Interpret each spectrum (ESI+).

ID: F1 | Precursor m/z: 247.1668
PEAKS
70.9576 5
86.0951 7
101.0069 5
107.0601 14 C6H7N2+
116.9517 8
124.0860 100 C6H10N3+
134.9598 5
148.0863 43 C8H10N3+ loss of C4H9N3
153.8948 7
165.1136 5 C8H13N4+ loss of C4H6N2
166.9750 5
168.9153 10
171.9038 15
186.9257 18
Result: Composition C12H19N6+; not identified further. A better scan would help confirm this. Elutes at 568 s.

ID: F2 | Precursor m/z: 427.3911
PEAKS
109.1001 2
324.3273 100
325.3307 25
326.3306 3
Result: Composition C25H51N2O3+; not identified further. A better scan would help confirm this. Elutes at 326 s.

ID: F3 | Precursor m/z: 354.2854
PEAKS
87.0439 34 C4H7O2+
88.0473 4
101.0963 8 C6H13O+
103.0753 100 C5H11O2+
104.0791 11
119.0691 4
145.1202 4
150.9488 4
163.1316 8
Result: Likely formula C17H36O6 ([M+NH4]+, ion C17H40NO6+). Likely class: Organooxygen compounds. Elutes at 281 s.
Ranked candidates for C17H36O6 [M+NH4]+: CCCCOCCOCCOCOCCOCCOCCCC, p=0.45 | CC(C)COCCOCCOCOCCOCCOCC(C)C, p=0.03 | none of these, p=0.52

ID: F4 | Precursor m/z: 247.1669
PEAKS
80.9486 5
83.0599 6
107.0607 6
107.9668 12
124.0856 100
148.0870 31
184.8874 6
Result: Composition C12H19N6+; not identified further. A better scan would help confirm this. Elutes at 441 s.

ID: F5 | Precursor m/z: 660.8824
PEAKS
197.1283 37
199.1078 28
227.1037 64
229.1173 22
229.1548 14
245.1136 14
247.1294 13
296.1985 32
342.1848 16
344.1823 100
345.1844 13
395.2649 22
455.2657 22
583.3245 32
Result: Unassigned. Elutes at 214 s.

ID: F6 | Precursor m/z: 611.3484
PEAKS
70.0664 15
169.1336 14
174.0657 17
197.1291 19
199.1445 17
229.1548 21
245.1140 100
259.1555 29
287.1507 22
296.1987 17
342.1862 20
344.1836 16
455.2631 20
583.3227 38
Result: By mass alone: 169.1336 C9H17N2O+. Elutes at 208 s.

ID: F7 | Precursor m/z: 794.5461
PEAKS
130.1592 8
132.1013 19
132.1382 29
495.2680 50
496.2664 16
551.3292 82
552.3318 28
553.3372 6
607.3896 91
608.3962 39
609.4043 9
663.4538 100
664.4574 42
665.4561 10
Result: By mass alone: 132.1382 C7H18NO+, 130.1592 C8H20N+. Elutes at 501 s.

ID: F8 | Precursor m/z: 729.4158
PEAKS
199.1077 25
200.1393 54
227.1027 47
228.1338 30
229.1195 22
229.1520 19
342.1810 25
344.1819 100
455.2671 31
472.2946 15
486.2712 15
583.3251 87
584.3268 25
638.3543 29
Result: Not annotated. Elutes at 223 s.

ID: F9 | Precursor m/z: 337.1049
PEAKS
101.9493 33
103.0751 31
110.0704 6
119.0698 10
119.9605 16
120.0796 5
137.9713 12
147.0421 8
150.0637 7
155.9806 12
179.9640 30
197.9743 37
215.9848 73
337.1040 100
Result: Composition C18H18NaO5+; not identified further. Another ion of the same compound would help confirm this. Some main peaks are unassigned, so the spectrum may be mixed. Elutes at 280 s.

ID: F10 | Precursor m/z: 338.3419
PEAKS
83.0864 100 C6H11+
95.0850 54 C7H11+
97.1011 75 C7H13+
100.0757 56 C5H10NO+
107.0856 52 C8H11+
109.1011 61 C8H13+
111.0793 47 C7H11O+
114.0912 54 C6H12NO+
121.1013 49 C9H13+
128.1060 56 C7H14NO+
135.1159 75 C10H15+
149.1335 66
321.3155 45 C22H41O+ loss of NH3
338.3431 59 C22H44NO+ precursor
Result: Likely formula C22H43NO ([M+H]+, ion C22H44NO+). Likely class: Fatty Acyls. Elutes at 405 s.

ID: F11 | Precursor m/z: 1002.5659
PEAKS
213.1599 8 C11H21N2O2+
229.1534 31
244.1298 8
245.1227 9
286.1764 10
344.1809 9 C15H26N3O6+
383.2291 100
384.2318 16
592.3445 8
620.3464 10
627.3513 48
628.3527 21
790.4164 18 C45H60NO11+
1002.5682 30 C52H76N9O11+ precursor
Result: Likely formula C52H75N9O11 ([M+H]+, ion C52H76N9O11+). Elutes at 212 s.

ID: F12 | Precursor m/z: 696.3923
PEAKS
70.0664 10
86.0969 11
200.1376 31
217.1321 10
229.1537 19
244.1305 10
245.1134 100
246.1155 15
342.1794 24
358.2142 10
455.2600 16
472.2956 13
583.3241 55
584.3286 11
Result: By mass alone: 86.0969 C5H12N+. Elutes at 220 s.

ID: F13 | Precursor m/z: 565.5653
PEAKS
107.9666 11
196.9964 5
281.2978 11
282.2788 93 C18H36NO+
283.2808 22
299.3045 26 C18H39N2O+
300.3090 11
309.3314 10
310.3107 100 C20H40NO+
311.3169 20
327.3385 21
328.3397 9
547.8980 6
565.5723 6 C36H73N2O2+ precursor
Result: Best ion formula, uncertain: C36H73N2O2+. The call may need more than this one scan. Elutes at 430 s.
Ranked candidates for C36H72N2O2 [M+H]+: N-[2-(hexadecanoylamino)ethyl]octadecanamide, CCCCCCCCCCCCCCCCCC(=O)NCCNC(=O)CCCCCCCCCCCCCCC, p=0.10 | CCCCCCCCCCCCCCCC(=O)NCCN(CC)C(=O)CCCCCCCCCCCCCCC (in silico), p=0.04 | none of these, p=0.86

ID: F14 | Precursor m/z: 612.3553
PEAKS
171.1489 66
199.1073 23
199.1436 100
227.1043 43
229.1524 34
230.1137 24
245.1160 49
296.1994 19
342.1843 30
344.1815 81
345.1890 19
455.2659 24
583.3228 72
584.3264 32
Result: By mass alone: 171.1489 C9H19N2O+. Elutes at 210 s.

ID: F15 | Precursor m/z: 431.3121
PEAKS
97.1009 9 C7H13+
106.0500 65 C3H8NO3+
116.0338 24 C4H6NO3+
135.1163 8 C10H15+
145.0609 100 C5H9N2O3+
146.0615 10
163.0714 27 C5H11N2O4+
233.2274 13
251.2358 21 C17H31O+
280.2643 56
281.2664 13
298.2761 8
395.2892 13 C22H39N2O4+ loss of 2 H2O
413.3043 9
Result: [M+H]+ of C22H42N2O6; a weak lead is N-3-hydroxy-13-methyl-hexadecanoyl glycyl-serine, CC(C)CCCCCCCCCCCC(O)CC(=O)NCC(=O)NC(CO)C(=O)O or something close to it. Likely class: Carboxylic acids and derivatives. Elutes at 299 s.
Ranked candidates for C22H42N2O6 [M+H]+: N-3-hydroxy-13-methyl-hexadecanoyl glycyl-serine, CC(C)CCCCCCCCCCCC(O)CC(=O)NCC(=O)NC(CO)C(=O)O, p=0.64 | CCCCCCCCCCCCCCC(O)CC(=O)NCC(=O)NC(CO)C(=O)O (in silico), p=0.04 | none of these, p=0.32

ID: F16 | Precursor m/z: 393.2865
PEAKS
209.1286 5 C11H17N2O2+
275.1744 2
292.2022 10 C16H26N3O2+
293.1875 7
302.1860 12 C19H26O3+•
303.1898 2
358.2495 2
376.2600 100 C21H34N3O3+ loss of NH3
377.2634 26
378.2665 3
Result: Tentatively CC(C)(C)C(=O)Nc1cc(NC(=O)C(C)(C)C)cc(NC(=O)C(C)(C)C)c1 (C21H33N3O3, [M+NH4]+). Likely class: Benzene and substituted derivatives. Elutes at 264 s.
Ranked candidates for C21H33N3O3 [M+NH4]+: CC(C)(C)C(=O)Nc1cc(NC(=O)C(C)(C)C)cc(NC(=O)C(C)(C)C)c1, p=0.67 | N-[3,5-bis(2-methylbutanoylamino)phenyl]-2-methylbutanamide, CCC(C)C(=O)Nc1cc(NC(=O)C(C)CC)cc(NC(=O)C(C)CC)c1, p=0.05 | none of these, p=0.28

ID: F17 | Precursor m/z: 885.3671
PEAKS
91.0529 6
119.0855 54 C9H11+
120.0881 13
455.1040 8 C27H20O5P+
495.1346 6
649.2103 15 C35H39O8P2+
650.2145 7
689.2431 18
690.2451 8
767.2911 59
768.2929 32 C51H46O3P2+•
807.3267 28
808.3241 20
885.3678 100 C53H59O8P2+ precursor
Result: Tentatively CC(C)(c1ccccc1)c1ccc(OP2(=O)OCC3(CO2)COP(=O)(Oc2ccc(C(C)(C)c4ccccc4)cc2C(C)(C)c2ccccc2)OC3)c(C(C)(C)c2ccccc2)c1 (C53H58O8P2, [M+H]+). Elutes at 394 s.
Ranked candidates for C53H58O8P2 [M+H]+: CC(C)(c1ccccc1)c1ccc(OP2(=O)OCC3(CO2)COP(=O)(Oc2ccc(C(C)(C)c4ccccc4)cc2C(C)(C)c2ccccc2)OC3)c(C(C)(C)c2ccccc2)c1, p=0.55 | none of these, p=0.45

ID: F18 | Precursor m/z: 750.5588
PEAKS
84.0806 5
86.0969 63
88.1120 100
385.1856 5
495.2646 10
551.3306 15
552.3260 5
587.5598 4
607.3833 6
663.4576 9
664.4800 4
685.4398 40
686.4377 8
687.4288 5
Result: By mass alone: 88.1120 C5H14N+, 86.0969 C5H12N+, 84.0806 C5H10N+. Often a marker: 86.0969 (leucine or isoleucine immonium); isomers are possible. Elutes at 490 s.

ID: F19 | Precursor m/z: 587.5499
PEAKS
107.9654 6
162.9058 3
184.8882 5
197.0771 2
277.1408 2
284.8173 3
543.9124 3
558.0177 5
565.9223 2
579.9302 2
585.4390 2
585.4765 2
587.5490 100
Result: Composition C36H72N2NaO2+; not identified further. Another ion of the same compound would help confirm this. Elutes at 421 s.

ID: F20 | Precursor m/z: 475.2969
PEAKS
107.9651 2
147.1136 3
251.0464 100 C12H12O4P+
252.0507 12
307.1099 87 C16H20O4P+
308.1116 18
325.1207 3
331.2280 4
363.1729 67 C20H28O4P+
364.1762 19
365.1823 3
419.2375 7
420.2351 5
473.3468 3
Result: Likely formula C28H43O4P ([M+H]+, ion C28H44O4P+). Likely class: Organic phosphoric acids and derivatives. Elutes at 340 s.
Ranked candidates for C28H43O4P [M+H]+: bis(2,4-ditert-butylphenyl) hydrogen phosphate, CC(C)(C)c1ccc(OP(=O)(O)Oc2ccc(C(C)(C)C)cc2C(C)(C)C)c(C(C)(C)C)c1, p=0.30 | bis(2,6-ditert-butylphenyl) hydrogen phosphate, CC(C)(C)c1cccc(C(C)(C)C)c1OP(=O)(O)Oc1c(C(C)(C)C)cccc1C(C)(C)C, p=0.07 | CC(C)(C)CC(C)(C)c1ccc(OP(=O)(O)Oc2ccc(C(C)(C)CC(C)(C)C)cc2)cc1, p=0.04 | bis(3,5-ditert-butylphenyl) hydrogen phosphate, CC(C)(C)c1cc(OP(=O)(O)Oc2cc(C(C)(C)C)cc(C(C)(C)C)c2)cc(C(C)(C)C)c1, p=0.03 | none of these, p=0.56

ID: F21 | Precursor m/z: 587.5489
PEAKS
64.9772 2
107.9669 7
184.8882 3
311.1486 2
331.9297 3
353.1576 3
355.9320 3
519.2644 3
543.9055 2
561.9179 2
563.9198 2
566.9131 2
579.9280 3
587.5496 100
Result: Likely inorganic or metal-containing ion. Elutes at 462 s.

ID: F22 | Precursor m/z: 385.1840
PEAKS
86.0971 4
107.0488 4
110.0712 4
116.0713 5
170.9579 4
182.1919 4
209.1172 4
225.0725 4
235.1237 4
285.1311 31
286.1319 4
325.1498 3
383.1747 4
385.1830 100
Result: By mass alone: 110.0712 C5H8N3+, 107.0488 C7H7O+. Elutes at 227 s.

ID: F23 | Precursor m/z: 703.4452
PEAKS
123.0402 5
439.2038 12 C26H32O4P+
495.2677 100
496.2659 8
551.3290 93 C34H48O4P+
552.3355 13
607.3900 84
608.3893 12
663.4556 64 C42H64O4P+ loss of HNaO
664.4612 8
700.5711 6
701.4138 18
Result: Best ion formula, uncertain: C42H65NaO5P+. Elutes at 500 s.

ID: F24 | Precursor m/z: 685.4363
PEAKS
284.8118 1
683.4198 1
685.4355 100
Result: Likely siloxane background ion. A better scan would help confirm this. Elutes at 441 s.

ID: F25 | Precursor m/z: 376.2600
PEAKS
125.0705 3 C6H9N2O+
208.1435 6 C11H18N3O+
209.1287 20 C11H17N2O2+
210.1301 3
218.1290 9 C12H16N3O+
275.1755 11 C16H23N2O2+
276.1803 3
292.2024 36 C16H26N3O2+ loss of C5H8O
293.1882 18 C19H23N3+•
294.1908 3
302.1869 31 C17H24N3O2+ loss of C4H10O
303.1888 7
358.2499 3 C21H32N3O2+ loss of H2O
376.2604 100 C21H34N3O3+ precursor
Result: [M+H]+ of C21H33N3O3, probably CC(C)(C)C(=O)Nc1cc(NC(=O)C(C)(C)C)cc(NC(=O)C(C)(C)C)c1. Likely class: Benzene and substituted derivatives. Elutes at 264 s.
Ranked candidates for C21H33N3O3 [M+H]+: CC(C)(C)C(=O)Nc1cc(NC(=O)C(C)(C)C)cc(NC(=O)C(C)(C)C)c1, p=0.71 | none of these, p=0.29

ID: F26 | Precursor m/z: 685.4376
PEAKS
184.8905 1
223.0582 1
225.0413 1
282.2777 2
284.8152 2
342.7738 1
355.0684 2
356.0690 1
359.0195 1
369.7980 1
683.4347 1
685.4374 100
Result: Likely siloxane background ion. A better scan would help confirm this. Elutes at 412 s.

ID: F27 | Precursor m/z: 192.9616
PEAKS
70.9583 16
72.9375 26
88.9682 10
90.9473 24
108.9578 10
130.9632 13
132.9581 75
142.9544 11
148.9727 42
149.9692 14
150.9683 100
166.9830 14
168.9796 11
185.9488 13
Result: Likely inorganic or metal-containing ion. Elutes at 570 s.

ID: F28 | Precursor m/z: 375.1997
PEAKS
127.0227 3
179.0545 8
195.0832 8 C11H15OS+
211.0808 19
302.1315 6
302.1905 3
319.1366 13 C18H23O3S+ loss of C4H8
343.1725 79 C21H27O2S+ loss of CH4O
344.1789 16 C21H28O2S+•
345.1743 4
358.1964 90 C22H30O2S+•
359.1985 24
360.1955 5
375.1991 100 C22H31O3S+ precursor
Result: Best ion formula, uncertain: C22H31O3S+. Elutes at 275 s.
Ranked candidates for C22H30O3S [M+H]+: Cc1cc(S(=O)c2cc(C)c(O)c(C(C)(C)C)c2)cc(C(C)(C)C)c1O, p=0.24 | Cc1cc(O)c(C(C)(C)C)cc1S(=O)c1cc(C(C)(C)C)c(O)cc1C, p=0.23 | Cc1cc(O)cc(C(C)(C)C)c1S(=O)c1c(C)cc(O)cc1C(C)(C)C, p=0.04 | none of these, p=0.49

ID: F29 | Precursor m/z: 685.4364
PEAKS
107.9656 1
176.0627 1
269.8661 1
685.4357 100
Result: Likely siloxane background ion. A better scan would help confirm this. Elutes at 442 s.

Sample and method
Organism: Bacteroides thetaiotaomicron
Mass spectrometer: impact HD
Preparation in this study: Anaerobic culture in diluted BHI, 48 h; extraction with 50% methanol-water; UltiMate 3000 UPLC, Kinetex C18 column (50x2.1 mm, 1.7 um), Bruker Maxis Impact Q-TOF, ESI positive mode.
This injection: time: 48 h; extract: methanol-water (1:1); material: bacterial culture; treatment: reference chemical compound mix; medium: diluted BHI; setting: anaerobic; strain: VPI-5482
Study: Human Gut Bacteria Pilot Biotransformation 48h
Accession: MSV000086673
